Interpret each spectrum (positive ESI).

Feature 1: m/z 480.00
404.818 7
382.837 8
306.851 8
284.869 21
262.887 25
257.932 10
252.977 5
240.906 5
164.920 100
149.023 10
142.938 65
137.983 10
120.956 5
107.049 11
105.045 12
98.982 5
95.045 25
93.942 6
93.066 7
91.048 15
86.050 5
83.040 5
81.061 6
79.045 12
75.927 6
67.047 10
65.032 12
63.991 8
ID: Reads as inorganic or metal-containing ion. A better scan would help confirm this. RT = 41 s

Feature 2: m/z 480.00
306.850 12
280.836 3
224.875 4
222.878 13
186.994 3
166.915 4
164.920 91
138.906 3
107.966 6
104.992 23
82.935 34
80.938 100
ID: Reads as inorganic or metal-containing ion. RT = 41 s

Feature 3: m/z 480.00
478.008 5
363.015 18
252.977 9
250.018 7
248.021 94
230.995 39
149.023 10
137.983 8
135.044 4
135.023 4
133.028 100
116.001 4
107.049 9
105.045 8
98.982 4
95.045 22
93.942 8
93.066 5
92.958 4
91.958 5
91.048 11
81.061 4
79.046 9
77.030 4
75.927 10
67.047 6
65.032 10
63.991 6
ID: Reads as inorganic or metal-containing ion. A better scan would help confirm this. RT = 40 s

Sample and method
Source given for the study: Water
Preparation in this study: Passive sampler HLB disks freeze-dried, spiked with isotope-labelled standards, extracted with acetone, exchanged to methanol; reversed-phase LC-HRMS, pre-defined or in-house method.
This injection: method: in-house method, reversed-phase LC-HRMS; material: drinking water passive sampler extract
Tags: Network
MassIVE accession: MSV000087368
